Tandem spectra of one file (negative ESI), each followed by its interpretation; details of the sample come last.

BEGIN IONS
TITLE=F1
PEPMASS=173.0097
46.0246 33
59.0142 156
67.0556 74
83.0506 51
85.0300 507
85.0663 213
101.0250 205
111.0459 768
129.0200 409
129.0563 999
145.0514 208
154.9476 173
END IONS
Ion C6H5O6-, likely [M-H]- of C6H6O6; structure open. Some main peaks are unassigned, so the spectrum may be mixed. The spectrum may be mixed. It comes off at 0.6 min. Energy setting: 30.

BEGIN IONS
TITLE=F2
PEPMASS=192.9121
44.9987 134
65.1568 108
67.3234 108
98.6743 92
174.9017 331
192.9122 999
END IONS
Likely inorganic or metal-containing ion. A better scan would help confirm this. Confidence 0.78. It comes off at 0.6 min. Energy setting: 30.

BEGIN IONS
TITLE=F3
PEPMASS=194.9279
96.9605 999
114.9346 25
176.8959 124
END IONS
Likely inorganic or metal-containing ion. Confidence 0.80. It comes off at 0.7 min. Energy setting: 30.

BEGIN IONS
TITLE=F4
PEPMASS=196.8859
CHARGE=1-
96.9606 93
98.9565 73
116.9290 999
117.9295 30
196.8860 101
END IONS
Likely inorganic or metal-containing ion. Confidence 0.80. It comes off at 0.7 min. Energy setting: 30.

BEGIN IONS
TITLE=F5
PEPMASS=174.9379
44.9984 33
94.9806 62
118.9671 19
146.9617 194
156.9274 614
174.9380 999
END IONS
Likely inorganic or metal-containing ion. Confidence 0.80. It comes off at 0.7 min. Energy setting: 30.

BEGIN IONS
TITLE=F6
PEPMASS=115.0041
71.0142 999 C3H3O2- (CO2 lost)
71.0505 20
115.0042 231 precursor
END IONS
Likely Fumaric acid, O=C(O)C=CC(=O)O (C4H4O4, [M-H]-). Confidence 0.81. It comes off at 0.7 min. Energy setting: 30.
Possible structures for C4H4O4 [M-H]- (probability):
Fumaric acid, O=C(O)C=CC(=O)O: 0.81
not listed: 0.19

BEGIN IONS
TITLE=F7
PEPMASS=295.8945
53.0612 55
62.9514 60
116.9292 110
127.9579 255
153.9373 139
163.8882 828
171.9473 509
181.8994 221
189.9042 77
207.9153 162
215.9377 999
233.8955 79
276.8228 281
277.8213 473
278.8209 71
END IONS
Likely inorganic or metal-containing ion. Confidence 0.80. It comes off at 0.7 min. Energy setting: 30.

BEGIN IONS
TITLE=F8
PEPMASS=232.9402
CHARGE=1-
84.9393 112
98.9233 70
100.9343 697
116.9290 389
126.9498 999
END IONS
Likely inorganic or metal-containing ion. Confidence 0.80. It comes off at 0.7 min. Energy setting: 30.

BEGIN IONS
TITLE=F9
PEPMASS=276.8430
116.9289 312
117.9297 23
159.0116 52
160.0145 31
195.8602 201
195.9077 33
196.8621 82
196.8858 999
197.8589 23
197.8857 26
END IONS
Likely inorganic or metal-containing ion. Confidence 0.80. It comes off at 0.7 min. Energy setting: 30.

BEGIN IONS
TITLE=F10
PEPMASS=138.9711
43.9924 33
79.9579 145
94.9811 999 CH3O3S- (CO2 lost)
138.9713 558 precursor
END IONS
Tentatively Sulfoacetic acid, O=C(O)CS(=O)(=O)O (C2H4O5S, [M-H]-). Likely class: Organic sulfonic acids and derivatives. Confidence 0.60. It comes off at 0.7 min. Energy setting: 30.
Possible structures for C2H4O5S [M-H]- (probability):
Sulfoacetic acid, O=C(O)CS(=O)(=O)O: 0.60
carboxy methanesulfonate, CS(=O)(=O)OC(=O)O: 0.06
methoxy(oxo)methanesulfonic acid, COC(=O)S(=O)(=O)O: 0.03
not listed: 0.31

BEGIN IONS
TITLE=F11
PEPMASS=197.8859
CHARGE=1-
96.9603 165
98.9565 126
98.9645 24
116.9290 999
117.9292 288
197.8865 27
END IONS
Likely inorganic or metal-containing ion. Confidence 0.80. It comes off at 0.7 min. Energy setting: 30.

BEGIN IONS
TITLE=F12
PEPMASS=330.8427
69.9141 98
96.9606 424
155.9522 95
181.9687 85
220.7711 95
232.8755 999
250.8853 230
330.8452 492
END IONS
Likely inorganic or metal-containing ion. Confidence 0.80. It comes off at 0.7 min. Energy setting: 30.

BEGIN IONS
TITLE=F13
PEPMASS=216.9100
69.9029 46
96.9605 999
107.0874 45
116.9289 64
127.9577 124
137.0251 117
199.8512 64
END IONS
Likely inorganic or metal-containing ion. Confidence 0.80. It comes off at 0.7 min. Energy setting: 30.

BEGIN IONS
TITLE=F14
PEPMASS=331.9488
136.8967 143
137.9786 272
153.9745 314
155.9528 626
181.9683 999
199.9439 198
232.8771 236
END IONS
Likely inorganic or metal-containing ion. Confidence 0.80. It comes off at 0.7 min. Energy setting: 30.

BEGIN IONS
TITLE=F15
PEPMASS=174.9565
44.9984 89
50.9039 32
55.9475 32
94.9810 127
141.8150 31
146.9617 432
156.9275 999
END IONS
Likely inorganic or metal-containing ion. Confidence 0.80. The spectrum may be mixed. It comes off at 0.7 min. Energy setting: 30.

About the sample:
MS platform: Thermo Orbitrap Exploris 120
Preparation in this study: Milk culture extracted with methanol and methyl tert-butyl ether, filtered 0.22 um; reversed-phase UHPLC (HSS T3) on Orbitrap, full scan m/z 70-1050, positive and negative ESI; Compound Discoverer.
Strain: isolate BR2
Group: thermophile
Material: sterilized milk culture
Treatment: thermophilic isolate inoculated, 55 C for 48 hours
Method: negative ion mode
Study: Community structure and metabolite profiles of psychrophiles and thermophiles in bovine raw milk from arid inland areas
